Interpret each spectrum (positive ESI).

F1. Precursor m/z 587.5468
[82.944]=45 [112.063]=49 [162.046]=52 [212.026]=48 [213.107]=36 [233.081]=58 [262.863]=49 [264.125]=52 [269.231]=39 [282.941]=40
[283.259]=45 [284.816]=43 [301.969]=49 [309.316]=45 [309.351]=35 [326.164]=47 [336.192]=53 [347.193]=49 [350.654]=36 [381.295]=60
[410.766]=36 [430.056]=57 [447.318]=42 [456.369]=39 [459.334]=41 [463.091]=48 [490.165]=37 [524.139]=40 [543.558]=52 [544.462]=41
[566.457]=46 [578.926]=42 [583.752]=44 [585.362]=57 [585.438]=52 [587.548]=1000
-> Tentative composition C36H72N2NaO2+. This ion alone may not settle the call. Observed at 10.4 min.

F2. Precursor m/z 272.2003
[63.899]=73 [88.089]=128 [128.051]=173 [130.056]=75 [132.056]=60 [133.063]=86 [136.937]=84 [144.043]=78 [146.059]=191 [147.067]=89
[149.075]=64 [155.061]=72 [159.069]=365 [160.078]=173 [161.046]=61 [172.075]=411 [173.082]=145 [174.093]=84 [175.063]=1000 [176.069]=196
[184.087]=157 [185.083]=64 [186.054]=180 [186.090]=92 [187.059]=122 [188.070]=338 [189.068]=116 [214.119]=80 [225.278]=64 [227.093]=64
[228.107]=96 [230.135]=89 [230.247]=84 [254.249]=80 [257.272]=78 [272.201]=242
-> Ion formula C18H26NO+; adduct and structure open. This scan alone may not settle the call. Some main peaks are unassigned, so the spectrum may be mixed. Observed at 10.6 min.

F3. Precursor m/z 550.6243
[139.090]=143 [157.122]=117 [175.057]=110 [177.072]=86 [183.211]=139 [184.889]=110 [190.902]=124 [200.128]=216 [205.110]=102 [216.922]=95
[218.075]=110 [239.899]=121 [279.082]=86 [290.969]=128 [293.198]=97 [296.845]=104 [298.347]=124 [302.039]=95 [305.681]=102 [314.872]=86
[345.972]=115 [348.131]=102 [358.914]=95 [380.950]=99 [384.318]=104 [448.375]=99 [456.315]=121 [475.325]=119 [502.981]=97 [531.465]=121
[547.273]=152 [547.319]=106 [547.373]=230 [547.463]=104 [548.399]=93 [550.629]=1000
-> Tentative composition C38H80N+. This scan alone may not settle the call. Some main peaks are unassigned, so the spectrum may be mixed. Observed at 11.7 min.

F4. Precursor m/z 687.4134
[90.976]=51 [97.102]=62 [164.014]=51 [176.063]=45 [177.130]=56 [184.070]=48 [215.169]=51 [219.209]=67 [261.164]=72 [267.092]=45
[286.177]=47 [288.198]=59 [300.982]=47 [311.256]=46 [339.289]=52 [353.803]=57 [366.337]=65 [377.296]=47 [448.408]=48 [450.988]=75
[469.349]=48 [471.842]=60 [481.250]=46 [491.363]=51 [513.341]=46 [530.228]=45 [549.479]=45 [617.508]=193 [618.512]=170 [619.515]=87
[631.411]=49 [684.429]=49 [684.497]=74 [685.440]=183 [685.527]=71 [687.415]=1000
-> Low-mass fragments fit 97.102 C7H13+. Observed at 10.7 min.

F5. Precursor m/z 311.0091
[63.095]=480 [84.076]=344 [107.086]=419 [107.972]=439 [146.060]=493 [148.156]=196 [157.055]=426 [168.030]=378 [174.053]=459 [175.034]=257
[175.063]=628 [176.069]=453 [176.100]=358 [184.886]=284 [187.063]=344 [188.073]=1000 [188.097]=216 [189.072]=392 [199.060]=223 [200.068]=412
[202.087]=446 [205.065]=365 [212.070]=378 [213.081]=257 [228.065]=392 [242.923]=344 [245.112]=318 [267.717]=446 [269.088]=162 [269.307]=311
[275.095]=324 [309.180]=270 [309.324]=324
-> Low-mass fragments fit 107.086 C8H11+. Observed at 11.4 min.

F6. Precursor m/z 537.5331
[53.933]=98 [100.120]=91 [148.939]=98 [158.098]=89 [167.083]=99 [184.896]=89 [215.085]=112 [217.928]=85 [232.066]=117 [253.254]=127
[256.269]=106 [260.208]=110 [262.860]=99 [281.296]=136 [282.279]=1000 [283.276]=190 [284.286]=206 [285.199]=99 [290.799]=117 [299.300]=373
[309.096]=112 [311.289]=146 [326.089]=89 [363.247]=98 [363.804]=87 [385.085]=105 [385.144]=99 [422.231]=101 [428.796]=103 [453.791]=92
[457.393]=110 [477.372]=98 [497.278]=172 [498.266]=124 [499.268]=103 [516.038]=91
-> Tentative composition C34H69N2O2+. This scan alone may not settle the call. Some main peaks are unassigned, so the spectrum may be mixed. Observed at 10.5 min.

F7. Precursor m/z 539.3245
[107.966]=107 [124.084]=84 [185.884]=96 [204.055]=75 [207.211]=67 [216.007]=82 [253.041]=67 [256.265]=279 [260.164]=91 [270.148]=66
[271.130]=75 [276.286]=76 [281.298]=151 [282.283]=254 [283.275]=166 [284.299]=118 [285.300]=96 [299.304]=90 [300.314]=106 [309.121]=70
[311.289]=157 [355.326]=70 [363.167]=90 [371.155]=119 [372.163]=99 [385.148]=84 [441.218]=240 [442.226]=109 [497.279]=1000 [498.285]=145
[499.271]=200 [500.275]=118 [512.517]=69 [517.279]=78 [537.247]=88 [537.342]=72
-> Ion formula C31H49NaO4P+; adduct and structure open. This ion alone may not settle the call. Observed at 10.4 min.

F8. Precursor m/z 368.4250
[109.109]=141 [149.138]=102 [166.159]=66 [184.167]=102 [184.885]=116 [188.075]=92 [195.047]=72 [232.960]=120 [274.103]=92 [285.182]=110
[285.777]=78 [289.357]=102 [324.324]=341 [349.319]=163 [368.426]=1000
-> Tentative composition C25H54N+. This scan alone may not settle the call. Some main peaks are unassigned, so the spectrum may be mixed. Observed at 9.7 min.

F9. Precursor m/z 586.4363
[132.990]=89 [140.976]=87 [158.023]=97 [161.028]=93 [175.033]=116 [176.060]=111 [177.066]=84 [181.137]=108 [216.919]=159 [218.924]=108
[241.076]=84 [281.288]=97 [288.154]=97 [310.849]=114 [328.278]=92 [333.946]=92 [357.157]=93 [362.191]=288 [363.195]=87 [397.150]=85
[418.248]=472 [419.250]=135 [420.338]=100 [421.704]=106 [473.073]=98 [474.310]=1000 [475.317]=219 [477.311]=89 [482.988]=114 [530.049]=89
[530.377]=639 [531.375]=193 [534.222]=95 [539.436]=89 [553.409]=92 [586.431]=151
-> Ion C36H61NO3P+, likely [M+H]+ of C36H60NO3P; structure open. Class: Benzene and substituted derivatives. This scan alone may not settle the call. Observed at 11.8 min.
Annotated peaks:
- m/z 177.066 C7H14O3P+
- m/z 418.248 C24H37NO3P+
- m/z 474.310 C28H45NO3P+
- m/z 530.377 C32H53NO3P+ (C4H8 lost)
- m/z 586.431 precursor
Chance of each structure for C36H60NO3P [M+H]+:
- CCCCN(CCCC)P(=O)(Oc1ccc(C(C)(C)C)cc1C(C)(C)C)Oc1ccc(C(C)(C)C)cc1C(C)(C)C (in silico) 0.09
- CC(C)(C)c1cc(C(C)(C)C)c(OP(N)(=O)Oc2c(C(C)(C)C)cc(C(C)(C)C)cc2C(C)(C)C)c(C(C)(C)C)c1 (in silico) 0.03
- not listed 0.88

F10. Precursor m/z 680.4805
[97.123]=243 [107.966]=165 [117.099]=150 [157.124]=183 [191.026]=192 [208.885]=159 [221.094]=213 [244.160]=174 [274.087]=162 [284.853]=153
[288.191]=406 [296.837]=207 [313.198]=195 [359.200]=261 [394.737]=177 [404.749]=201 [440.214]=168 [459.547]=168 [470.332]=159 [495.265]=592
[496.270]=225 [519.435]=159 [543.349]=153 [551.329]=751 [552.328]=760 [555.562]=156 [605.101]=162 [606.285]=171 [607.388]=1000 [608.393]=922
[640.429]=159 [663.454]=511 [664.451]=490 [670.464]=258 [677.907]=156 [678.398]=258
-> Tentative composition C42H67NO4P+. Observed at 9.8 min.

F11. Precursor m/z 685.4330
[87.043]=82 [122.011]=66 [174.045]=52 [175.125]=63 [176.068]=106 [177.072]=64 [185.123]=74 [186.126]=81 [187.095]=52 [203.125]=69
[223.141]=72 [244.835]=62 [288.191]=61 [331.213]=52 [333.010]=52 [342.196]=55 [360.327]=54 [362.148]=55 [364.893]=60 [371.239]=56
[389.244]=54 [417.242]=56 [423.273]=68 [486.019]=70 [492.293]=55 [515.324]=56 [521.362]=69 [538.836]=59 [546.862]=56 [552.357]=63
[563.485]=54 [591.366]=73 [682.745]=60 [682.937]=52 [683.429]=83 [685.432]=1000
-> Ion formula C42H63NaO4P+; adduct and structure open. This ion alone may not settle the call. Observed at 10.0 min.

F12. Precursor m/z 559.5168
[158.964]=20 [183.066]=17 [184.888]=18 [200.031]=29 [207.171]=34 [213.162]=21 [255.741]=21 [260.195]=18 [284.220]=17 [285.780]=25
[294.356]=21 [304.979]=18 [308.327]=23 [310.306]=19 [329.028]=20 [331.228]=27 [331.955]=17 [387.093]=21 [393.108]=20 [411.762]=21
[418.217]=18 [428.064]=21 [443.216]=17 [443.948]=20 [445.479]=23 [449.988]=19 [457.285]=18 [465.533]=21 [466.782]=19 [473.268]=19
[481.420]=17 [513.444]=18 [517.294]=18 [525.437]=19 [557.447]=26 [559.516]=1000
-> Tentative composition C34H68N2NaO2+. This ion alone may not settle the call. Observed at 10.6 min.

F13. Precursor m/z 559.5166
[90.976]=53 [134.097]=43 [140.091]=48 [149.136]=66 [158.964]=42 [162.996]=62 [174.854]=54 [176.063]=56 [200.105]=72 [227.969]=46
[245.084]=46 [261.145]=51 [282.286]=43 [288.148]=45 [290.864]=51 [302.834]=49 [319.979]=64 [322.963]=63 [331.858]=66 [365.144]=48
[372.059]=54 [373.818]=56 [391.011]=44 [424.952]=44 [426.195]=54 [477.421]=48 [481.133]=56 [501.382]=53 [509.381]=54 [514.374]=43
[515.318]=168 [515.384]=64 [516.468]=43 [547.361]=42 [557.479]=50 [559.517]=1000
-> Tentative composition C34H68N2NaO2+. This ion alone may not settle the call. Observed at 11.1 min.

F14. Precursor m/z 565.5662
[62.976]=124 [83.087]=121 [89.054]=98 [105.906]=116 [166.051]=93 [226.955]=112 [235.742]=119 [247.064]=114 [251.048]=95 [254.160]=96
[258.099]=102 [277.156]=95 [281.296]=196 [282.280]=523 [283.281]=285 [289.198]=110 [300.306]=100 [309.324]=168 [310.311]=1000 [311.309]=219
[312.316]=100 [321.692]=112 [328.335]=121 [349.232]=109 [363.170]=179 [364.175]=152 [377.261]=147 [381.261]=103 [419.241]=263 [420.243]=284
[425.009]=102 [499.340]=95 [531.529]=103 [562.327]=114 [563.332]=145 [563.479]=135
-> Tentative composition C36H73N2O2+. Observed at 10.4 min.

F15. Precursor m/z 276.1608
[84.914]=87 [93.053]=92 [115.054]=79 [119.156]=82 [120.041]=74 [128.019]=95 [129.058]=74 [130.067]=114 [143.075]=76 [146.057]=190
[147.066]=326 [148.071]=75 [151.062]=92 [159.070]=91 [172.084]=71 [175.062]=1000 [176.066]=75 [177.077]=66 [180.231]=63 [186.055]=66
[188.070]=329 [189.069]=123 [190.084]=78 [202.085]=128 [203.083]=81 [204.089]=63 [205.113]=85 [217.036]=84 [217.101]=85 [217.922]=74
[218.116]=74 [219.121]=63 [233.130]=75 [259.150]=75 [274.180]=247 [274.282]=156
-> Tentative composition C16H22NO3+. Observed at 10.4 min.
Annotated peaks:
- m/z 115.054 C9H7+
- m/z 188.070 C11H10NO2+ (C5H12O lost)
- m/z 190.084 C11H12NO2+ (C5H10O lost)
- m/z 202.085 C12H12NO2+ (C4H10O lost)
- m/z 218.116 C13H16NO2+ (C3H6O lost)

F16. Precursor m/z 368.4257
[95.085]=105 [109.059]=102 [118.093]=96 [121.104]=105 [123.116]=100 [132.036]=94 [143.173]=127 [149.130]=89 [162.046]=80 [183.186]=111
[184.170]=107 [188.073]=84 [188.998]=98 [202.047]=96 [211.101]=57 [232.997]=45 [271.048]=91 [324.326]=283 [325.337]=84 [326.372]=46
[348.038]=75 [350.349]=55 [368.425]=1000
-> Tentative composition C25H54N+. This scan alone may not settle the call. Observed at 10.7 min.

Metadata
Study organism: Homo sapiens
MS platform: maXis
Preparation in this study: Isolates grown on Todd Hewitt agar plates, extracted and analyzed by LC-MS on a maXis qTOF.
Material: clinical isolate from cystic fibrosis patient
Medium: Todd Hewitt agar
Project: CF Strains Todd Hewitt Agar
